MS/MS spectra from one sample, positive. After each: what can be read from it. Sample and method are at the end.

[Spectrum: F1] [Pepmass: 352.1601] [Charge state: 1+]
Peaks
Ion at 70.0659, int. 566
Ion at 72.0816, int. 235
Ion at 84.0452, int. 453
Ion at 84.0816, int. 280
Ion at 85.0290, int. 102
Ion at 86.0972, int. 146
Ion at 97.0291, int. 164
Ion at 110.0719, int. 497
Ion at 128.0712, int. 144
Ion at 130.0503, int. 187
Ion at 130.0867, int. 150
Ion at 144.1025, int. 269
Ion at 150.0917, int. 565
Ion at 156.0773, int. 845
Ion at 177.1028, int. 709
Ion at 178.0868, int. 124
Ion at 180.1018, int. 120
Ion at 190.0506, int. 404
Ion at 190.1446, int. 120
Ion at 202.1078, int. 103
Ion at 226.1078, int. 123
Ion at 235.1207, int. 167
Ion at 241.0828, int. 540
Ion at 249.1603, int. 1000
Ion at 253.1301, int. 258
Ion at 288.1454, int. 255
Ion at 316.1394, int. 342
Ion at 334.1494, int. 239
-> Precursor loses 2 H2O to 316.1394, CH2O2 + H2O to 288.1454. Ion formula probably C14H26NO9+. This ion alone may not settle the call. (p = 0.66). RT = 5.2 min

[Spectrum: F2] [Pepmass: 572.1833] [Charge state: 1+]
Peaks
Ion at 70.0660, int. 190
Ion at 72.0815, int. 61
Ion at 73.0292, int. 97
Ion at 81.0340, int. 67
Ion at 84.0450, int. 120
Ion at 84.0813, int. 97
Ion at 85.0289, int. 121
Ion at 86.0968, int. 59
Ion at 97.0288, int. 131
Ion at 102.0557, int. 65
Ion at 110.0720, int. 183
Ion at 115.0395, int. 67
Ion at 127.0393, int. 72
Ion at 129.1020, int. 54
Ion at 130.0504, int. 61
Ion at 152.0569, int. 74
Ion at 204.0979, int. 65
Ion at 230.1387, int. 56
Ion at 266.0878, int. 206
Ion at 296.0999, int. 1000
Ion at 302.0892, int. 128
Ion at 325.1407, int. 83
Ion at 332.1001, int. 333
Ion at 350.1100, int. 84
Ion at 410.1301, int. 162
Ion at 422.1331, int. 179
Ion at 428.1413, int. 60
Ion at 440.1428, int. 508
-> Precursor loses C5H8O4 to 440.1428. Small ions: 127.0393 C6H7O3+, 110.0720 C5H8N3+, 97.0288 C5H5O2+, 85.0289 C4H5O2+, 84.0813 C5H10N+, 84.0450 C4H6NO+, 73.0292 C3H5O2+, 70.0660 C4H8N+. Commonly read as 110.0720 (histidine immonium), 70.0660 (proline immonium), though other structures fit. Formula candidates: C22H30N5O13+, score 0.39. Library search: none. RT = 5.2 min

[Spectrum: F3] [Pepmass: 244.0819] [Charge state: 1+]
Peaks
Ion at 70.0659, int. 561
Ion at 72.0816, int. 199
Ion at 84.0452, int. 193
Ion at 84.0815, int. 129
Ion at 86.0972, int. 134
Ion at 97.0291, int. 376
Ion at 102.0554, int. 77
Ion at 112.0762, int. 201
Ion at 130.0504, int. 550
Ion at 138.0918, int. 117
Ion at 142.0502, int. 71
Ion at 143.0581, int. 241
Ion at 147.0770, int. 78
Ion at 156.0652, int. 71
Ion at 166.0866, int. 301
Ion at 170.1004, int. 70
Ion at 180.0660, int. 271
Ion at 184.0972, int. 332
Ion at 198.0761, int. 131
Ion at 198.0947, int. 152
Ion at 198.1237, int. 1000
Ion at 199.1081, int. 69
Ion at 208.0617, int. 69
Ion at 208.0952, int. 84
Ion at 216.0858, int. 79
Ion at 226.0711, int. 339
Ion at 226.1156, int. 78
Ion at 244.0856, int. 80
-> Precursor loses CH2O2 + H2O to 180.0660. Ion C10H14NO6+, likely [M+H]+ of C10H13NO6; structure open. (p = 0.93). RT = 5.2 min

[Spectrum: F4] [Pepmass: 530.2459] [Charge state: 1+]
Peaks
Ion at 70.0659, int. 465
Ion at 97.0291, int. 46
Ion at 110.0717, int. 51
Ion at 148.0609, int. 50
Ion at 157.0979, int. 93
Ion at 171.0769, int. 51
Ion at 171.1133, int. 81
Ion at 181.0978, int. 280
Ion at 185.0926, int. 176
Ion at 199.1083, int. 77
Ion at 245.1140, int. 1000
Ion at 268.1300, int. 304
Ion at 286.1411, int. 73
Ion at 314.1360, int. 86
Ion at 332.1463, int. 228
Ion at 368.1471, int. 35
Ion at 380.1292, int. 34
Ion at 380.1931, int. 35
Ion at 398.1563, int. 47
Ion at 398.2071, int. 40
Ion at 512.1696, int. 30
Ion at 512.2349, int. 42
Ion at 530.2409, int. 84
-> Ion formula probably C22H36N5O10+. The call may need more than this one scan. (p = 0.64). RT = 5.2 min

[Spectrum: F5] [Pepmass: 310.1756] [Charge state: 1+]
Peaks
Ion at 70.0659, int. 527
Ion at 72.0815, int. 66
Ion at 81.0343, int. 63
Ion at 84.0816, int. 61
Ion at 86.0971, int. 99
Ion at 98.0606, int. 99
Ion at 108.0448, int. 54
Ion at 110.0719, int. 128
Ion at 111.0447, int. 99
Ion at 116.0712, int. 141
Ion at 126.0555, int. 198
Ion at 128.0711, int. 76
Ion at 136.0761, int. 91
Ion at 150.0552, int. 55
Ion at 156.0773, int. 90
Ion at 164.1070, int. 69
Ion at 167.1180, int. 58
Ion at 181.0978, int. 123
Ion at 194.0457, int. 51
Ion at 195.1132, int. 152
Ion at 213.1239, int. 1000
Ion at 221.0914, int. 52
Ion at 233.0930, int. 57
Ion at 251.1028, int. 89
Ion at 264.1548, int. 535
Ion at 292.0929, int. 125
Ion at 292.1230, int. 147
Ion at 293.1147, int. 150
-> [M+H]+ of C15H23N3O4; a weak lead is Pro-Pro-Pro, O=C(O)C1CCCN1C(=O)C1CCCN1C(=O)C1CCCN1 or something close to it. (p = 0.52). RT = 5.2 min.
Chance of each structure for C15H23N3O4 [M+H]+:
  Pro-Pro-Pro, O=C(O)C1CCCN1C(=O)C1CCCN1C(=O)C1CCCN1: 0.29
  none of these: 0.71

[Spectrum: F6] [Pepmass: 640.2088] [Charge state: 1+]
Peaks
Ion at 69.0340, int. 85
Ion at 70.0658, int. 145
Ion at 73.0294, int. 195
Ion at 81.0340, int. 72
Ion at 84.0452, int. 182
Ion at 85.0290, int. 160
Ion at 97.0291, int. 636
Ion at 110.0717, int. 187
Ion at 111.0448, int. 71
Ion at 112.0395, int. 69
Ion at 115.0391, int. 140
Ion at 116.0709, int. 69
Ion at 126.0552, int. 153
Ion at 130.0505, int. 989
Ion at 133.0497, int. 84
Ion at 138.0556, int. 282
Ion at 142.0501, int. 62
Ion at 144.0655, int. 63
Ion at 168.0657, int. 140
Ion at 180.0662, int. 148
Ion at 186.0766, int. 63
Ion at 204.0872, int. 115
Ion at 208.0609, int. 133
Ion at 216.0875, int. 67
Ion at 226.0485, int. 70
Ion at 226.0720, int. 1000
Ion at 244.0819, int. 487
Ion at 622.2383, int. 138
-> Small ions: 138.0556 C7H8NO2+, 130.0505 C5H8NO3+, 126.0552 C6H8NO2+, 110.0717 C5H8N3+, 97.0291 C5H5O2+, 85.0290 C4H5O2+, 84.0452 C4H6NO+, 70.0658 C4H8N+. Commonly read as 110.0717 (histidine immonium), 84.0452 (glutamate or glutamine fragment), though other structures fit. Formula: undetermined. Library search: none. RT = 5.2 min

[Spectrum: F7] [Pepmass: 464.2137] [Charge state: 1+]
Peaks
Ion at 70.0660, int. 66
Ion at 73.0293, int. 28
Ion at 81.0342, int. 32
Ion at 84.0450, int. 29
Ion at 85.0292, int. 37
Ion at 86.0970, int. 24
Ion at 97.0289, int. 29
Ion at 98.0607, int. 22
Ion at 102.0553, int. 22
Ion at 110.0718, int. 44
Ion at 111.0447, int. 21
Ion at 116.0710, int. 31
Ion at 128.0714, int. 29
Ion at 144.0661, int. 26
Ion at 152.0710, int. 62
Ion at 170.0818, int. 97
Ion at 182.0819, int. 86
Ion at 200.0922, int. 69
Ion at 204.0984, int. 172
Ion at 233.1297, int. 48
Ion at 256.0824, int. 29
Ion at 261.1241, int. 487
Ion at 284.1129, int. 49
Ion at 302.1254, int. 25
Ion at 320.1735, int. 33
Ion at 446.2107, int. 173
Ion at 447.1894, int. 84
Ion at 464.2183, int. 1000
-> Precursor loses NH3 to 447.1894. Ion formula probably C21H30N5O7+. (p = 0.55). RT = 5.2 min

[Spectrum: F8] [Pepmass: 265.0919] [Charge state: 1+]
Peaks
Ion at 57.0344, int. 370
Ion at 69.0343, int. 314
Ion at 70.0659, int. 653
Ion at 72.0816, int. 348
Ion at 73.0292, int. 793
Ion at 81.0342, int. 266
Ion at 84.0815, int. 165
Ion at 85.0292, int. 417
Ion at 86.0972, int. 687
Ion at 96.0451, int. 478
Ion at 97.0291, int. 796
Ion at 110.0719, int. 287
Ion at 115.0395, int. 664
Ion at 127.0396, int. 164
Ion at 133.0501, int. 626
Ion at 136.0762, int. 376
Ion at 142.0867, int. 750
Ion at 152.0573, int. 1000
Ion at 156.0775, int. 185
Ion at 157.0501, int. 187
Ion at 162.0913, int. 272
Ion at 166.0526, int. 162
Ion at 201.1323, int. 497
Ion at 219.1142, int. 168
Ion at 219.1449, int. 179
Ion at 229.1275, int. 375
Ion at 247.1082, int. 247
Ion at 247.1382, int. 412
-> Possibly a dimer of the ion at 133.0501. Precursor loses C5H8O4 to 133.0501, C6H12O6 to 85.0292. Small ions: 142.0867 C7H12NO2+, 133.0501 C5H9O4+, 115.0395 C5H7O3+, 97.0291 C5H5O2+, 96.0451 C5H6NO+, 86.0972 C5H12N+, 73.0292 C3H5O2+, 70.0659 C4H8N+. Commonly read as 86.0972 (leucine or isoleucine immonium), 70.0659 (proline immonium), though other structures fit. Formula: undetermined. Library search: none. RT = 5.2 min

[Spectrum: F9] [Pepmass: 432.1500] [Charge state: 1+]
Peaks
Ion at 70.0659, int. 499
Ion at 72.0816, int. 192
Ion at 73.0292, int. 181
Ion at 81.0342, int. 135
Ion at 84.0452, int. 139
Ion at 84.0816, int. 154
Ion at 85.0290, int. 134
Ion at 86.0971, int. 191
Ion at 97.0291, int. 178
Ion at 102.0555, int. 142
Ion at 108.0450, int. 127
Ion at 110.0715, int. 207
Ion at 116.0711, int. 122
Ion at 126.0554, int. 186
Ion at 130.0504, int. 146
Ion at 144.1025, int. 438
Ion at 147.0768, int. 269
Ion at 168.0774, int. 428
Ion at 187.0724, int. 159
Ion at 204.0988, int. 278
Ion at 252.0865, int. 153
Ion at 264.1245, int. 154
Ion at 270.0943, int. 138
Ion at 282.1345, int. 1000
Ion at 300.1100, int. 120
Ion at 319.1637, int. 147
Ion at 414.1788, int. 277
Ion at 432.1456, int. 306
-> Precursor loses C5H8O4 to 300.1100, C12H20O10 to 108.0450. Small ions: 168.0774 C7H10N3O2+, 147.0768 C5H11N2O3+, 144.1025 C7H14NO2+, 126.0554 C6H8NO2+, 110.0715 C5H8N3+, 86.0971 C5H12N+, 72.0816 C4H10N+, 70.0659 C4H8N+. Commonly read as 110.0715 (histidine immonium), 86.0971 (leucine or isoleucine immonium), 70.0659 (proline immonium), though other structures fit. Formula: undetermined. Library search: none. RT = 5.2 min

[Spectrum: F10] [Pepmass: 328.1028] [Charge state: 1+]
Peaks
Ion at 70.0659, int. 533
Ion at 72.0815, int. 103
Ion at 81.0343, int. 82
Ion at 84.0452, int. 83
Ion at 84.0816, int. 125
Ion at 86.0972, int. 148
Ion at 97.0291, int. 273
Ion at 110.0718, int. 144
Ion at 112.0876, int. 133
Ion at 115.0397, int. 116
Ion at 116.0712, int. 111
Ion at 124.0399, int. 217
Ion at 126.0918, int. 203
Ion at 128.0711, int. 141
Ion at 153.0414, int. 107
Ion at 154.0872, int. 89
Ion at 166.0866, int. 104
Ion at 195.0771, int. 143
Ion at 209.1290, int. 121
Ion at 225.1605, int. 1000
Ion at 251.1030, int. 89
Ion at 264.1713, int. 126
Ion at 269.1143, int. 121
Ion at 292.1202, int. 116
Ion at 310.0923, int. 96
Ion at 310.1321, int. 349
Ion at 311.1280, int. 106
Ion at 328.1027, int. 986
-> Small ions: 128.0711 C6H10NO2+, 126.0918 C7H12NO+, 124.0399 C6H6NO2+, 112.0876 C5H10N3+, 110.0718 C5H8N3+, 97.0291 C5H5O2+, 86.0972 C5H12N+, 70.0659 C4H8N+. Commonly read as 70.0659 (proline immonium), though other structures fit. Formula: undetermined. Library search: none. RT = 5.2 min

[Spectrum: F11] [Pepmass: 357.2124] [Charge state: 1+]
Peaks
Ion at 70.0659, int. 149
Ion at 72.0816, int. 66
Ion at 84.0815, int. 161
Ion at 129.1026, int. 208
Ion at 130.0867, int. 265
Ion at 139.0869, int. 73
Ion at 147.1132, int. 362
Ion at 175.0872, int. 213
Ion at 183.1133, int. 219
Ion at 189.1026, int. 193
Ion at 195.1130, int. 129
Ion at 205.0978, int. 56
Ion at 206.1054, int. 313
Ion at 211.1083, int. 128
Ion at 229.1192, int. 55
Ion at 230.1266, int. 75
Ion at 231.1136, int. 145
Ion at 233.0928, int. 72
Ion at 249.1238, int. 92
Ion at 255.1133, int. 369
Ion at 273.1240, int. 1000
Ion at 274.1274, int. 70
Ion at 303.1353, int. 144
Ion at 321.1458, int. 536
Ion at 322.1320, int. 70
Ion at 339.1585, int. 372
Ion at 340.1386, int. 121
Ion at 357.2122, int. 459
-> Small ions: 147.1132 C6H15N2O2+, 139.0869 C7H11N2O+, 130.0867 C6H12NO2+, 129.1026 C6H13N2O+, 84.0815 C5H10N+, 72.0816 C4H10N+, 70.0659 C4H8N+. Commonly read as 84.0815 (lysine or pipecolate immonium), though other structures fit. Formula: undetermined. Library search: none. RT = 5.2 min

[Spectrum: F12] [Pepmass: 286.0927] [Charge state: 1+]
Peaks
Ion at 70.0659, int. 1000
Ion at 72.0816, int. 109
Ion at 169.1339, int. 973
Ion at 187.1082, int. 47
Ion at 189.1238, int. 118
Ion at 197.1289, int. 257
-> Small ions: 72.0816 C4H10N+, 70.0659 C4H8N+. Commonly read as 70.0659 (proline immonium), though other structures fit. Formula: undetermined. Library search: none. RT = 5.2 min

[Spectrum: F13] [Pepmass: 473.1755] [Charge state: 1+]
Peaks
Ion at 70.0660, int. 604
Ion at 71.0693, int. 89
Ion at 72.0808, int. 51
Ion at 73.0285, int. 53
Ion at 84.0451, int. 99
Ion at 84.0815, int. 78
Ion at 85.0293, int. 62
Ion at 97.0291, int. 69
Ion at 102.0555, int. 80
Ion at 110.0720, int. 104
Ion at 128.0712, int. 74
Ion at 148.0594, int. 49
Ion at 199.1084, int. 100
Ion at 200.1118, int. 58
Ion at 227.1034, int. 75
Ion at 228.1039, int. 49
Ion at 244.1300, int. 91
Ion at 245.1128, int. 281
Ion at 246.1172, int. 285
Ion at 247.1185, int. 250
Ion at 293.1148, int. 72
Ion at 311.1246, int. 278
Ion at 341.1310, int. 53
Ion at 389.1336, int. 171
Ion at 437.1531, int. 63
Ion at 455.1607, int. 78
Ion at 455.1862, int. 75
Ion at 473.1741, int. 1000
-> Precursor loses C6H10O5 to 311.1246. Small ions: 128.0712 C6H10NO2+, 110.0720 C5H8N3+, 102.0555 C4H8NO2+, 97.0291 C5H5O2+, 85.0293 C4H5O2+, 84.0815 C5H10N+, 84.0451 C4H6NO+, 70.0660 C4H8N+. Commonly read as 110.0720 (histidine immonium), 84.0451 (glutamate or glutamine fragment), 70.0660 (proline immonium), though other structures fit. Formula: undetermined. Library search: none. RT = 5.2 min

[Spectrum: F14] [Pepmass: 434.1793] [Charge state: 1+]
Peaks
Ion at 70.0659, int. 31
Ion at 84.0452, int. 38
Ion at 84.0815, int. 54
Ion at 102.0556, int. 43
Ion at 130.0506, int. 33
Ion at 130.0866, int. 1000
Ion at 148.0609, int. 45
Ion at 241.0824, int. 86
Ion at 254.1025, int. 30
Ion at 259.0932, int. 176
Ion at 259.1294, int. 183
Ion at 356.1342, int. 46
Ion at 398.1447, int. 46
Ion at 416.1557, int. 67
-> Small ions: 130.0866 C6H12NO2+, 84.0815 C5H10N+. Formula: undetermined. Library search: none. RT = 5.2 min

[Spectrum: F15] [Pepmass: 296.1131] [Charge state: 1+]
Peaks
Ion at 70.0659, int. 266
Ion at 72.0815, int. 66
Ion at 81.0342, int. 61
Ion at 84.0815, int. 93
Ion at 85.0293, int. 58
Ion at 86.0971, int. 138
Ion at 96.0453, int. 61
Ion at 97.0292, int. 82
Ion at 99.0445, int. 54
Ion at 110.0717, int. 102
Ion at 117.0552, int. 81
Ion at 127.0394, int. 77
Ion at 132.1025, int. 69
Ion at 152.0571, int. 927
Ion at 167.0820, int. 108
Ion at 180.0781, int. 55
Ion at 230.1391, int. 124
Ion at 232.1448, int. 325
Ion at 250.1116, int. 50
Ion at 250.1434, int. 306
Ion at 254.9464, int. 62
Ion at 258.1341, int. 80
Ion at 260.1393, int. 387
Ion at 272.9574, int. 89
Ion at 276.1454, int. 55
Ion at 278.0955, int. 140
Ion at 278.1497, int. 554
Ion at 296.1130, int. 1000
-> Ion formula probably C14H18NO6+. The call may need more than this one scan. Some main peaks are unassigned, so the spectrum may be mixed. RT = 5.2 min

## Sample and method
Source given for the study: cereal vinegar sediment (food)
Mass spectrometer: Q Exactive HF-X
Sample: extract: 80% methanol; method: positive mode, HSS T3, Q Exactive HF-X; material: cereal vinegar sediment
Study: LC-MS raw data for cereal vinegar sediments
Tags: cereal vinegar sediment, LC-MS
Accession: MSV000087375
